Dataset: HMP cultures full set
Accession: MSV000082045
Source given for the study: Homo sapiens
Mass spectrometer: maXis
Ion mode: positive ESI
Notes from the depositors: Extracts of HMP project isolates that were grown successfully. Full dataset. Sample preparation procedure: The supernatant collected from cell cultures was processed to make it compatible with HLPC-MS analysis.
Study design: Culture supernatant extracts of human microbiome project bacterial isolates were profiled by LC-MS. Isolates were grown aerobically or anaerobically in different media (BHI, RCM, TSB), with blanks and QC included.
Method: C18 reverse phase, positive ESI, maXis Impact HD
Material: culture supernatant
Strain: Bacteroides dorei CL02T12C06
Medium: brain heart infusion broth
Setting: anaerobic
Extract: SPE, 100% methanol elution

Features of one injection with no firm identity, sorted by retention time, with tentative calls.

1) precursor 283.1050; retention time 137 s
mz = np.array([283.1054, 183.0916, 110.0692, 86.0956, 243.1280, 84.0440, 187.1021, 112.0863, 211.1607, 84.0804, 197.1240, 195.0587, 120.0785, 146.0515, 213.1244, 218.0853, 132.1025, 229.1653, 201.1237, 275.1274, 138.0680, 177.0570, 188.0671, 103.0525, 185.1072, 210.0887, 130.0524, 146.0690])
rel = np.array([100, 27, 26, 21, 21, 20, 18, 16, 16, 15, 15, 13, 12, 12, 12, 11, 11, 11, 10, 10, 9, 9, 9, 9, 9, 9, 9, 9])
ion = ["precursor", "C12H11N2+", "", "C5H12N+", "", "C4H6NO+", "", "", "", "C5H10N+", "", "", "C6H11NNa+", "", "", "", "", "", "", "", "C8H10O2+•", "C13H7N+•", "C9H11NNaO2+", "", "C12H13N2+", "C12H13NNaO+", "C8H6N2+•", ""]
ID: Likely formula C14H16N2O3 ([M+Na]+, ion C14H16N2NaO3+). Class: Carboxylic acids and derivatives. This ion alone may not settle the call. Confidence 0.84.

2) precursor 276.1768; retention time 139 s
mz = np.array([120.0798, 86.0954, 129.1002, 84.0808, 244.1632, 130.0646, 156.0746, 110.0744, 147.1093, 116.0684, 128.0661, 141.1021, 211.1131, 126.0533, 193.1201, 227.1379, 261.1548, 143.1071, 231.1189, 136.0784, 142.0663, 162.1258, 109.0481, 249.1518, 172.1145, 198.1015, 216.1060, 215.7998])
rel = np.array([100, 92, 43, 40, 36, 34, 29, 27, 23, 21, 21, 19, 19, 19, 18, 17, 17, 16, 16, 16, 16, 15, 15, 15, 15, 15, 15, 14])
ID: Neutral losses: C2H7N to 231.1189. Low-mass fragments fit 130.0646 C9H8N+, 109.0481 C3H9O4+, 86.0954 C5H12N+, 84.0808 C5H10N+.

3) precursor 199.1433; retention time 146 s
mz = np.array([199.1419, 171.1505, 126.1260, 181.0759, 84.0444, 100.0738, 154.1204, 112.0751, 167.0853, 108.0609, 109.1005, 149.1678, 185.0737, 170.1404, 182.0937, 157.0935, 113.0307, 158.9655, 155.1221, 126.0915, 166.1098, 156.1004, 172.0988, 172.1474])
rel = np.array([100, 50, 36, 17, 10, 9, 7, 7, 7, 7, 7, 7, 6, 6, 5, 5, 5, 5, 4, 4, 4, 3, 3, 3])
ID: Best ion formula, uncertain: C10H19N2O2+. This ion alone may not settle the call.

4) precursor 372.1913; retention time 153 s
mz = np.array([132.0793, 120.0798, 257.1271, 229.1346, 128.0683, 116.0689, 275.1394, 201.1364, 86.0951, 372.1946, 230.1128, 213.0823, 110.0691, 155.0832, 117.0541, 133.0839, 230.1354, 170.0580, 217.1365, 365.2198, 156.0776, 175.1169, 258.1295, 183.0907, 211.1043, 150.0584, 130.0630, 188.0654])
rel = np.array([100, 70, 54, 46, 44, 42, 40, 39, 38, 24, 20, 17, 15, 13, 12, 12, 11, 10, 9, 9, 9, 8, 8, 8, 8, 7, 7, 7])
ion = ["C9H10N+", "C8H10N+", "C15H17N2O2+", "C14H17N2O+", "", "", "C15H19N2O3+", "", "C5H12N+", "precursor", "C9H16N3O4+", "", "", "", "C5H9O3+", "", "", "C8H10O4+•", "", "", "", "", "", "C12H11N2+", "", "", "", "C6H10N3O4+"]
ID: Likely formula C20H25N3O4 ([M+H]+, ion C20H26N3O4+). Confidence 0.83.

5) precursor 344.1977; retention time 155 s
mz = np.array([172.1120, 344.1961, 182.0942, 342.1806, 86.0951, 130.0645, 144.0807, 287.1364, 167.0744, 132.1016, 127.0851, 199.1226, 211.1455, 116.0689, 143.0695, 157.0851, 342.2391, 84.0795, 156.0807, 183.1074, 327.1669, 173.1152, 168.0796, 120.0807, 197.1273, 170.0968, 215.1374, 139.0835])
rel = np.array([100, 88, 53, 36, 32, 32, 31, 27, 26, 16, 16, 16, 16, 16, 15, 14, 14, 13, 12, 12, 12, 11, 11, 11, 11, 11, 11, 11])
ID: Candidate ion formulas, none certain: C19H26N3O3+ (score 0.14, explains 79%). Low-mass fragments fit 172.1120 C12H14N+, 170.0968 C12H12N+, 156.0807 C11H10N+, 144.0807 C10H10N+, 130.0645 C9H8N+, 120.0807 C8H10N+, 86.0951 C5H12N+, 84.0795 C5H10N+.

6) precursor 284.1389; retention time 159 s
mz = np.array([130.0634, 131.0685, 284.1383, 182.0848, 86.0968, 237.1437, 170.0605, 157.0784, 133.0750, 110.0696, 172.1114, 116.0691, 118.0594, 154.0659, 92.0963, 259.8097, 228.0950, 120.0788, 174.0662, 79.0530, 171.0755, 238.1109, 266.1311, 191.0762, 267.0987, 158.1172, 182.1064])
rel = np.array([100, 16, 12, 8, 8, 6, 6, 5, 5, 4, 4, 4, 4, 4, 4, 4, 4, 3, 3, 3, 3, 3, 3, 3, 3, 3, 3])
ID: The ion is C16H18N3O2+. A better scan would help confirm this. Some main peaks are unassigned, so the spectrum may be mixed.

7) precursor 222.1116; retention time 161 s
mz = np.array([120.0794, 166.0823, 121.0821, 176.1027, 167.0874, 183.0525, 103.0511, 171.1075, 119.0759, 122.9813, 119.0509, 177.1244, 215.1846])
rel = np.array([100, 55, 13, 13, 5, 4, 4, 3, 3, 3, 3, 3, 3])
ion = ["C8H10N+", "", "", "", "", "", "", "", "", "", "", "", ""]
ID: Best ion formula, uncertain: C12H16NO3+. This spectrum alone may not be enough to confirm it. Confidence 0.70.
Possible structures for C12H15NO3 [M+H]+ (probability): 3-phenyl-2-(propanoylamino)propanoic acid, CCC(=O)NC(Cc1ccccc1)C(=O)O (0.47); other (0.53)

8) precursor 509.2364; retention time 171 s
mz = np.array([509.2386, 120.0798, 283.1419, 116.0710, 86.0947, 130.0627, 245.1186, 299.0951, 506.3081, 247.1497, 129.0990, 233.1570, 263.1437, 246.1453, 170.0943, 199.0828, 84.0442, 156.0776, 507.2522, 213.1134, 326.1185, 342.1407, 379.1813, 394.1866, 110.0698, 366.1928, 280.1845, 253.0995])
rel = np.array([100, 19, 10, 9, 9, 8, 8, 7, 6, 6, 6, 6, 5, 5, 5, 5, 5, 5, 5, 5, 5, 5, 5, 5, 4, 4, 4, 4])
ion = ["precursor", "C8H10N+", "", "C5H10NO2+", "", "C7H9NNa+", "", "C9H16N4NaO6+", "", "", "", "", "C19H19O+", "", "C10H13NNa+", "", "C4H6NO+", "C9H11NNa+", "", "C12H13N4+", "", "C16H21N3NaO4+", "C17H28N2NaO6+", "", "", "", "C11H26N3O5+", ""]
ID: Likely formula C25H34N4O6 ([M+Na]+, ion C25H34N4NaO6+). This ion alone may not settle the call. Confidence 0.81.

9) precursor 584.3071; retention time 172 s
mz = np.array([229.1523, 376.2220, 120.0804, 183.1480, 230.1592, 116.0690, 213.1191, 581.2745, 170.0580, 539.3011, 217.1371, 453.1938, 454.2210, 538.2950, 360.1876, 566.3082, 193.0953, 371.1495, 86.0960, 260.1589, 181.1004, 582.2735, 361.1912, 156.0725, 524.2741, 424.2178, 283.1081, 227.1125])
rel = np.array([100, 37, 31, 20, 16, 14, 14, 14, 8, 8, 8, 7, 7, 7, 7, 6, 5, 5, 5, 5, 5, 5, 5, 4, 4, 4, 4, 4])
ion = ["", "C20H30N3O4+", "C8H10N+", "C10H19N2O+", "C9H20N5O2+", "", "C5H17N4O5+", "", "", "", "", "C27H25N4O3+", "", "", "C14H26N5O6+", "", "", "C21H23O6+", "C5H12N+", "C11H22N3O4+", "C14H13+", "", "C23H25N2O2+", "", "C29H38N3O6+", "C19H30N5O6+", "C16H15N2O3+", ""]
ID: Likely formula C30H41N5O7 ([M+H]+, ion C30H42N5O7+). Class: Polypeptides. A better scan would help confirm this. Confidence 0.82.

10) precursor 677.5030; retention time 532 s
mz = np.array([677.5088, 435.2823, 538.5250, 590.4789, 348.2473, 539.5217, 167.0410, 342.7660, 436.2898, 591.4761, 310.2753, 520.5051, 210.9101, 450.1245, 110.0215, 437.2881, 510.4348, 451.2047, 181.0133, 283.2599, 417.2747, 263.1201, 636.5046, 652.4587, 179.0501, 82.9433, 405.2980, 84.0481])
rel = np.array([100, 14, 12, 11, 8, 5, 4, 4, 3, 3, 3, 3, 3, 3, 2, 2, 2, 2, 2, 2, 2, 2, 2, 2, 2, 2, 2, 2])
ion = ["precursor", "C22H40N2NaO5+", "", "C36H64NO5+", "C19H35NNaO3+", "", "C5H8N2NaO3+", "", "", "", "C19H36NO2+", "", "", "", "C3H5NNaO2+", "", "", "", "C8H5O5+", "", "", "C8H20N2NaO6+", "", "", "", "", "", ""]
ID: Likely formula C37H70N2O7 ([M+Na]+, ion C37H70N2NaO7+). Class: Carboxylic acids and derivatives. A better scan would help confirm this. Confidence 0.84.
Possible structures for C37H70N2O7 [M+Na]+ (probability): CC(C)CCCCCCCCCCCC(=O)OC(CCCCCCCCCCCC(C)C)CC(=O)NCC(=O)NC(CO)C(=O)O (0.39); NAGlySer 15:0/17:0, CCCCCCCCCCCCCCC(=O)OC(CCCCCCCC)CCCCCCCC(=O)NCC(=O)NC(CO)C(=O)O (0.06); CCCC(C)CCCCCCCCCC(CC(=O)NCC(=O)NC(CO)C(=O)O)OC(=O)CCCCCCCCCCCC(C)C (0.04); other (0.51)

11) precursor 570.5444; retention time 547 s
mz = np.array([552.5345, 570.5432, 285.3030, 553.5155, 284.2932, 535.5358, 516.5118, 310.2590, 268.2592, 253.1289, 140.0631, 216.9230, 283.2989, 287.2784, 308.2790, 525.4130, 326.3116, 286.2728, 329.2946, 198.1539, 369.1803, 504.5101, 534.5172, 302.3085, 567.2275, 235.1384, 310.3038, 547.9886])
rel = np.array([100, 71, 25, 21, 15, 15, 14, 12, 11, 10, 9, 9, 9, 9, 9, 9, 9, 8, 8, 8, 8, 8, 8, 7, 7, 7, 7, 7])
ion = ["C35H70NO3+", "precursor", "", "C35H69O4+", "C18H38NO+", "", "C35H66NO+", "", "", "", "", "", "C19H39O+", "", "", "", "", "C17H36NO2+", "", "", "", "C34H66NO+", "", "", "", "", "", ""]
ID: Likely formula C35H71NO4 ([M+H]+, ion C35H72NO4+). Class: Sphingolipids. Confidence 0.99.
